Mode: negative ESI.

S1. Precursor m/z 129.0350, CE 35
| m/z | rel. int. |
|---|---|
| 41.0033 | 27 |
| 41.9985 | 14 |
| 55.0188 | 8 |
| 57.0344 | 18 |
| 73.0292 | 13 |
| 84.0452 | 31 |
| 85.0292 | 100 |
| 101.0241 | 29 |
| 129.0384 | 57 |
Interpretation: Unknown. RT 10 s.

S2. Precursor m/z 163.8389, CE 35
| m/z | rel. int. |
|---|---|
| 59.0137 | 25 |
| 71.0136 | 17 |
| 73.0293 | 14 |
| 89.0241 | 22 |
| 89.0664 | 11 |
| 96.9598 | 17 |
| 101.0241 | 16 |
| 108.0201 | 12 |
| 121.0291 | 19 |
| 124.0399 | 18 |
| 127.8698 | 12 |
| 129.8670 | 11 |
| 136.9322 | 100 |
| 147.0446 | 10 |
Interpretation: Unknown. The spectrum may be mixed. RT 10 s.

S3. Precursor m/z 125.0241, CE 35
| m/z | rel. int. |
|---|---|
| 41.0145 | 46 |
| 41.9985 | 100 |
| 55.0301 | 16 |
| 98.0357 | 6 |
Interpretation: Fragments with one fitting formula: 55.0301 C2H3N2-. The spectrum may be mixed. RT 11 s.

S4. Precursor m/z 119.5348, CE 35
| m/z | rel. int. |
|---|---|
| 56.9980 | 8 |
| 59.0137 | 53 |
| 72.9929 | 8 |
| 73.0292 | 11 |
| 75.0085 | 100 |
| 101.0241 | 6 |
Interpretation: Not annotated. RT 11 s.

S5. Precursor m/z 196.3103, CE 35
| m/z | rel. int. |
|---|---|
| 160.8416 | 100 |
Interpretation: Reads as inorganic or metal-containing ion. Confidence 0.80. RT 11 s.

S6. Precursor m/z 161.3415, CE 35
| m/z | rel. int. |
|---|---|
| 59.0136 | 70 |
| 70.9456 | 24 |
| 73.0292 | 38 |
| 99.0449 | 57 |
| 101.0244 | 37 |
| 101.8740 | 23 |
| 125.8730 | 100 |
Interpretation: No annotation. RT 11 s.

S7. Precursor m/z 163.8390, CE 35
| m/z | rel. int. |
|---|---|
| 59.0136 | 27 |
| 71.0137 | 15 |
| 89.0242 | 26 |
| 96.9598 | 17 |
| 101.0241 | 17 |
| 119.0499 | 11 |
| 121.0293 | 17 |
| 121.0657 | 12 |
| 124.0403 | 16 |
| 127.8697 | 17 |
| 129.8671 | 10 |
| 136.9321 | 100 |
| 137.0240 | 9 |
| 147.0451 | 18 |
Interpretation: No annotation. The spectrum may be mixed. RT 11 s.

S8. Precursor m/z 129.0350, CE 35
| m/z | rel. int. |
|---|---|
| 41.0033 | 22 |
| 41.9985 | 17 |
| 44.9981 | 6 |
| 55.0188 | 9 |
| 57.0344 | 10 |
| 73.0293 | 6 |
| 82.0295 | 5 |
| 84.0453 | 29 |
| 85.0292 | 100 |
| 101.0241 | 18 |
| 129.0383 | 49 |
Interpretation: No annotation. RT 11 s.

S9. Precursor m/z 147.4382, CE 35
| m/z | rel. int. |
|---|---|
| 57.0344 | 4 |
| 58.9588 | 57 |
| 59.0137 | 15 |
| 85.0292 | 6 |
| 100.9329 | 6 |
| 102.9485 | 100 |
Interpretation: Not annotated. RT 12 s.

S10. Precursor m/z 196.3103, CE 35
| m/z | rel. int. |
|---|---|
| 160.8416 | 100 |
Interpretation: Reads as inorganic or metal-containing ion. Confidence 0.80. RT 12 s.

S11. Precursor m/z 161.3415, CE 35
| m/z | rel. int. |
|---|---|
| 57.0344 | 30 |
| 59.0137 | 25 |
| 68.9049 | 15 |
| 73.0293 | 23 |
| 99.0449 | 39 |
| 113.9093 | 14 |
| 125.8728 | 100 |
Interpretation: Unassigned. RT 12 s.

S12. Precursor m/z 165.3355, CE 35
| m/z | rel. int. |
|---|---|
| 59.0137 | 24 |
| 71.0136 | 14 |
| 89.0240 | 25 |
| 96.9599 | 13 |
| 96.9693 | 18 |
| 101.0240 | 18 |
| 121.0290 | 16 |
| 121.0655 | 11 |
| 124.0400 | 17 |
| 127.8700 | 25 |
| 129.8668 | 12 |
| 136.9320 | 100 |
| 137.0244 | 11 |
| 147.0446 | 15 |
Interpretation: Unknown. RT 12 s.

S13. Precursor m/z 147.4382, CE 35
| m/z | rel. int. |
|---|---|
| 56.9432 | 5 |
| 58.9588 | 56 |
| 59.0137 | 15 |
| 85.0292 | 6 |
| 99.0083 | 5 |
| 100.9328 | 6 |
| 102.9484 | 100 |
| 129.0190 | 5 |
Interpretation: Unassigned. RT 13 s.

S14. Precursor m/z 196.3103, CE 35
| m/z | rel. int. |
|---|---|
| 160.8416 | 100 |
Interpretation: Reads as inorganic or metal-containing ion. Confidence 0.80. RT 13 s.

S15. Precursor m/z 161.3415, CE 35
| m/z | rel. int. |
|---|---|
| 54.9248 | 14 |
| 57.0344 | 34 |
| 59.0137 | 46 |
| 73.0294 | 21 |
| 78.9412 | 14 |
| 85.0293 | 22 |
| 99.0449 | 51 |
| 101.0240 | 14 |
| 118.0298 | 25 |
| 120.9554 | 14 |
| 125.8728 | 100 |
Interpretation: Unassigned. RT 13 s.

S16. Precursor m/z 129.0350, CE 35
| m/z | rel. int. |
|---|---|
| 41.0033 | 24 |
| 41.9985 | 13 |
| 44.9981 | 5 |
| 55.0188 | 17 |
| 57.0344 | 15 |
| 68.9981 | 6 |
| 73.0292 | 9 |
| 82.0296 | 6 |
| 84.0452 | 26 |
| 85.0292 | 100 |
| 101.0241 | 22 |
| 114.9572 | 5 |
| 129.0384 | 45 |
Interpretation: No confident match or formula. RT 13 s.

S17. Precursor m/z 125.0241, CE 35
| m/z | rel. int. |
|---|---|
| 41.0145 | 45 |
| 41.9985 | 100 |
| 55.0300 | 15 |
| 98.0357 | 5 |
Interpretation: Fragments with one fitting formula: 55.0300 C2H3N2-. RT 13 s.

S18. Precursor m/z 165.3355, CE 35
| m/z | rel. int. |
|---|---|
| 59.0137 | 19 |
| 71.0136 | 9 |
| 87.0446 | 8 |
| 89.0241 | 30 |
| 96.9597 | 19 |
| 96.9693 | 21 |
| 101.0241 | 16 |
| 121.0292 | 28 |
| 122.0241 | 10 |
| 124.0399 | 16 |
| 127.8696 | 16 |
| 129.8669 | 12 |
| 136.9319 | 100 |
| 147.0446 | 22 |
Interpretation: Unassigned. RT 14 s.

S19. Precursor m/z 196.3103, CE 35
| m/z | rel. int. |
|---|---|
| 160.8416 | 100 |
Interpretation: Reads as inorganic or metal-containing ion. Confidence 0.80. RT 14 s.

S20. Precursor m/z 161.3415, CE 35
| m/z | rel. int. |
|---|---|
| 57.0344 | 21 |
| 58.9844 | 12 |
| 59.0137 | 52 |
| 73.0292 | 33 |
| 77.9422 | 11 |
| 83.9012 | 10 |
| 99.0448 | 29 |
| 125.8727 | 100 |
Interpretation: Unknown. RT 14 s.

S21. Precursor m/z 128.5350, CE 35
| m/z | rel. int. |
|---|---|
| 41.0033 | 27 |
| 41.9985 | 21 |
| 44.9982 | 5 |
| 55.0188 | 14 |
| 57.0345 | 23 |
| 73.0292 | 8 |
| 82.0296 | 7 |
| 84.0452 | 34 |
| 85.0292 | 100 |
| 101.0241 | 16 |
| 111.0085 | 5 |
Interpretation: Unknown. RT 14 s.

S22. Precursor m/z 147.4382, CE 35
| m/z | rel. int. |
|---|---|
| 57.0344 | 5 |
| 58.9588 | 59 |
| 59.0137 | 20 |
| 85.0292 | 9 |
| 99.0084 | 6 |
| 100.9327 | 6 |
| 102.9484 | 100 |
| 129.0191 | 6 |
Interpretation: Not annotated. RT 15 s.

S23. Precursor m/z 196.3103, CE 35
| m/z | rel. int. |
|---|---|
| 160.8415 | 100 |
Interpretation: Reads as inorganic or metal-containing ion. Confidence 0.80. RT 15 s.

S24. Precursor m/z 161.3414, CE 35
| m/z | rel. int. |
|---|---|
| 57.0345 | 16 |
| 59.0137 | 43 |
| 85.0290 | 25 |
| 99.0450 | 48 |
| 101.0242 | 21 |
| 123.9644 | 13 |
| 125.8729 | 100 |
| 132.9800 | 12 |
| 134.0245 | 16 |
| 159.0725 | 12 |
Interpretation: Not annotated. RT 15 s.

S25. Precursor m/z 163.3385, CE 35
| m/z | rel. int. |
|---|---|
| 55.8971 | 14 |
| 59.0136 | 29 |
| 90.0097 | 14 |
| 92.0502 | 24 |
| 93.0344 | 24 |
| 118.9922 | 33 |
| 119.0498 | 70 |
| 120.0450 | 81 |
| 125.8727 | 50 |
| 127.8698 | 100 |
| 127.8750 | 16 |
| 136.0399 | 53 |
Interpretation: Unknown. RT 15 s.

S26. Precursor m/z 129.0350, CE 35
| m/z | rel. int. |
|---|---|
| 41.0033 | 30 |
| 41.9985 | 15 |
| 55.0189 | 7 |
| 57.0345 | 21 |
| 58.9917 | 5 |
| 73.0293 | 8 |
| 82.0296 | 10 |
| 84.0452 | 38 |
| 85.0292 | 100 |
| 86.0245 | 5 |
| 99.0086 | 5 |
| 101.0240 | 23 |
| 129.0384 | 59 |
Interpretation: Unassigned. RT 15 s.

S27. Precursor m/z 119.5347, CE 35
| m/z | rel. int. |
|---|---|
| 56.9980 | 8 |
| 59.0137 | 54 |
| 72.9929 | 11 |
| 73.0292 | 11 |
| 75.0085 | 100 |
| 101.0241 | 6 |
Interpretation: Not annotated. RT 16 s.

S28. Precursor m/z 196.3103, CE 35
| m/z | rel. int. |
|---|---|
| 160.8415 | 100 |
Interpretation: Reads as inorganic or metal-containing ion. Confidence 0.80. RT 16 s.

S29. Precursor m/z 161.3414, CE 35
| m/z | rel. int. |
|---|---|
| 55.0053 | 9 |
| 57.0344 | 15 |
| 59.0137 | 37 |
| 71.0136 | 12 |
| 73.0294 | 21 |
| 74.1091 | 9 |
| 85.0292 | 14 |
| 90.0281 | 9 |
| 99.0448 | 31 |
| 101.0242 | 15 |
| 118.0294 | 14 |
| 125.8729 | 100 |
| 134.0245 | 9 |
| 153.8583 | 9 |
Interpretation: Unknown. RT 16 s.

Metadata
MS platform: Thermo Orbitrap Exploris 480
Run type: pooled QC
Sample: sample source: Solvent Mixture; chromatography: Reversed phase; ACQUITY UPLC HSS C18 (100 x 2.1mm,1.8um); material: Urine
Study: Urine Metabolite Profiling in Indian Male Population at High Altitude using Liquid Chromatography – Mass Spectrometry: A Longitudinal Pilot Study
